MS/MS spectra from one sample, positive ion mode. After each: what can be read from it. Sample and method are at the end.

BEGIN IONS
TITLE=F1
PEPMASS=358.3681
358.3643 100 C22H48NO2+ (precursor)
341.8916 4
341.2301 4
340.3548 26 C22H46NO+ (loss of H2O)
283.2721 6
262.0546 3
240.2035 4
137.1341 11
106.1115 4
106.0832 4
104.0717 16
103.0464 4
88.0744 24 C4H10NO+
73.0405 5
68.0016 3
57.0715 7
43.0544 27 C3H7+
END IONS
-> The ion is C22H48NO2+. Confidence 0.98. Elutes at 145 s.
Candidates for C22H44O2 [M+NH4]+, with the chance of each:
- behenic-acid, CCCCCCCCCCCCCCCCCCCCCC(=O)O, p=29%
- not listed, p=71%

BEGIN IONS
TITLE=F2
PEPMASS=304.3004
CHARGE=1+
304.3004 71 C21H38N+ (precursor)
220.9908 3
188.1057 13
183.0056 4
114.9726 4
103.0646 4
103.0395 9
91.0573 7
85.0982 6
80.0499 100 C5H6N+
71.0922 6
57.0671 31
47.9502 3
43.0549 15 C3H7+
43.0155 8
END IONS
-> The ion is C21H38N+. This scan alone may not settle the call. Confidence 0.95. Elutes at 112 s.

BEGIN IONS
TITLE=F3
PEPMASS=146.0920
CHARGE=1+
129.0496 5
118.0625 9
112.0932 7
68.0443 12
62.9311 11
44.0495 100 C2H6N+ (loss of C3H6N2O2)
43.0376 5
43.0263 13
END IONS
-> Likely formula C5H11N3O2 ([M+H]+, ion C5H12N3O2+). This scan alone may not settle the call. Confidence 0.83. Elutes at 116 s.

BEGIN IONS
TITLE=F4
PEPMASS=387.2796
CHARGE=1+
387.2744 100 C27H35N2+ (precursor)
372.2701 9
371.2519 11
353.9355 8
349.2729 8
349.2155 12
334.2270 11
293.8259 8
245.1965 8
214.1578 95 C15H20N+ (loss of C12H15N)
202.1046 29
201.7783 9
199.1346 17
175.9895 12
146.0876 16
141.0219 8
80.0199 13
56.9705 7
44.9351 9
END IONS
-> Best ion formula, uncertain: C27H35N2+. Confidence 0.79. Elutes at 148 s.

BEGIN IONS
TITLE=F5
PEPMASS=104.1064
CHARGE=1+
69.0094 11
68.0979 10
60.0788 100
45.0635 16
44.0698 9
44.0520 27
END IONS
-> The ion is C5H14NO+. This scan alone may not settle the call. Some main peaks are unassigned, so the spectrum may be mixed. Elutes at 143 s.

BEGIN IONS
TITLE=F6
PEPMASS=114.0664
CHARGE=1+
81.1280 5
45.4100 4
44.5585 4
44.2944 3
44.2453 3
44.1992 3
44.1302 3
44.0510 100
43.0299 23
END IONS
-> Best ion formula, uncertain: C4H8N3O+. This scan alone may not settle the call. Some main peaks are unassigned, so the spectrum may be mixed. Elutes at 151 s.

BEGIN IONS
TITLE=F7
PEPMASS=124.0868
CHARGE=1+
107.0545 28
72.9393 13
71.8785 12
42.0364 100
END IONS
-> Likely formula C6H9N3 ([M+H]+, ion C6H10N3+). Some main peaks are unassigned, so the spectrum may be mixed. Elutes at 140 s.

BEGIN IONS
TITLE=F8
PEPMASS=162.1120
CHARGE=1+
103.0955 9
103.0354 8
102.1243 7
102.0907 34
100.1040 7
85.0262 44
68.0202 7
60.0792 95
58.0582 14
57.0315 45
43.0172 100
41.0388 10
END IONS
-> The ion is C7H16NO3+. This scan alone may not settle the call. Some main peaks are unassigned, so the spectrum may be mixed. Elutes at 111 s.

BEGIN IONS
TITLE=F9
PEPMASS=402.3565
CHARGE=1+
372.2554 3
357.1591 11
326.2209 3
296.9952 3
283.7231 5
283.2605 100 C18H35O2+ (loss of C5H13NO2)
254.3015 3
242.9526 3
235.0762 8
133.0849 16
117.0901 6 C6H13O2+
115.9449 7
109.1038 4
95.0849 5 C7H11+
87.0485 7
55.0543 7 C4H7+
END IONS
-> Best ion formula, uncertain: C23H48NO4+. Confidence 0.79. Elutes at 113 s.

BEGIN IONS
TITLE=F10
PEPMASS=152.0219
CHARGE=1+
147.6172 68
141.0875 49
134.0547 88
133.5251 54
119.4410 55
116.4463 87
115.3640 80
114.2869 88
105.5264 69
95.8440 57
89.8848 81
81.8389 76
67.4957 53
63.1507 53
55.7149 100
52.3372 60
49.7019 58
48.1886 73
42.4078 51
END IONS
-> Best ion formula, uncertain: C4H7KN3O+. Another ion of the same compound would help confirm this. Some main peaks are unassigned, so the spectrum may be mixed. Elutes at 125 s.

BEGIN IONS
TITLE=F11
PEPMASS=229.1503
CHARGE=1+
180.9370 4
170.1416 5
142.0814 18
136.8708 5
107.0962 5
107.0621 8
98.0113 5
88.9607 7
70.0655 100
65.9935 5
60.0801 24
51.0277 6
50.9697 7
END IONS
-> Small ions: 70.0655 C4H8N+, 60.0801 C3H10N+. Commonly read as 70.0655 (proline immonium), though other structures fit. Elutes at 110 s.

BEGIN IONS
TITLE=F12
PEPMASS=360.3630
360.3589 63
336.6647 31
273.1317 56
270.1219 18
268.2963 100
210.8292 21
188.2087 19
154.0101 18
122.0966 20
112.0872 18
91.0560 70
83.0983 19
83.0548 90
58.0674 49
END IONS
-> The ion is C25H46N+. Some main peaks are unassigned, so the spectrum may be mixed. Elutes at 140 s.

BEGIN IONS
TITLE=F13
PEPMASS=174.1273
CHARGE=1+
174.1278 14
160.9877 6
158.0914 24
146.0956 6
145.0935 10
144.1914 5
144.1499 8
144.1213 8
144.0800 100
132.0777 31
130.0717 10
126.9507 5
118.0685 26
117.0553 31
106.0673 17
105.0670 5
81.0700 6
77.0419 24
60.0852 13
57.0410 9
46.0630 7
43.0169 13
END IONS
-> Likely formula C12H15N ([M+H]+, ion C12H16N+). Some main peaks are unassigned, so the spectrum may be mixed. Elutes at 112 s.

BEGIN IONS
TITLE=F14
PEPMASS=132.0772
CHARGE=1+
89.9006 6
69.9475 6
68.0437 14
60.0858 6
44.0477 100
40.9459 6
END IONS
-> Best ion formula, uncertain: C4H10N3O2+. Another ion of the same compound would help confirm this. Some main peaks are unassigned, so the spectrum may be mixed. Elutes at 109 s.

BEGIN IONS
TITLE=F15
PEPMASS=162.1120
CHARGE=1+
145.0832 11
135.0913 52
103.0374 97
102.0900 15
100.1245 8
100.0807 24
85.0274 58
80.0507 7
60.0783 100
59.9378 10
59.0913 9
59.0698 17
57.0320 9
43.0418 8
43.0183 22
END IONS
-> The ion is C7H16NO3+. This scan alone may not settle the call. Elutes at 151 s.

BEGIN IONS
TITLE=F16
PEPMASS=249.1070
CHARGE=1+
224.7563 8
223.0318 14
199.0372 8
149.0781 39
136.0460 100
136.0120 7 C3H3N3NaO2+ (loss of C5H11N3)
135.1759 10
108.0809 33
87.9291 9
END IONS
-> [2M+Na]+ of C4H7N3O; best candidate, uncertain: Creatinine, CN1CC(=O)NC1=N. Another ion of the same compound would help confirm this. Confidence 0.58. Elutes at 106 s.

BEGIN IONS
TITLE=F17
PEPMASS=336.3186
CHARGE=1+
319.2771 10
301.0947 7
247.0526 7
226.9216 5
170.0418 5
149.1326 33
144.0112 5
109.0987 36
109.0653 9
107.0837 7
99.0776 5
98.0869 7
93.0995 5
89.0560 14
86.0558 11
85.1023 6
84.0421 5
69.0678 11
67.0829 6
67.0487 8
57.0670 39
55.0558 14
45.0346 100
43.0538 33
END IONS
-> Small ions: 109.0653 C7H9O+, 45.0346 C2H5O+, 43.0538 C3H7+. Elutes at 123 s.

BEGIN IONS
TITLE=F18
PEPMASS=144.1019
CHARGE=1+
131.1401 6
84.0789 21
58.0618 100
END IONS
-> Best ion formula, uncertain: C7H14NO2+. Another ion of the same compound would help confirm this. Some main peaks are unassigned, so the spectrum may be mixed. Elutes at 140 s.

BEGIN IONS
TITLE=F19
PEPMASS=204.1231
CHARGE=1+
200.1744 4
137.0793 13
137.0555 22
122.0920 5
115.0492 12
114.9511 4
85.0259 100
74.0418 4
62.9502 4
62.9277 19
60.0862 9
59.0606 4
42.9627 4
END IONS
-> Best ion formula, uncertain: C9H18NO4+. Some main peaks are unassigned, so the spectrum may be mixed. Elutes at 145 s.

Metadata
Preparation in this study: Urine frozen at -80 C; analysed by Q-TOF LC-MS/MS in positive mode; pooled group samples injected at two volumes.
This injection: run type: pooled QC; method: Q-TOF LC-MS/MS positive mode
Dataset: Metabolomics Workbench ST000329 - GNPS - Minimal change disease and focal segmental sclerosis in urine
Tags: Metabolomics Workbench, ST000329, Metabolomics
Accession: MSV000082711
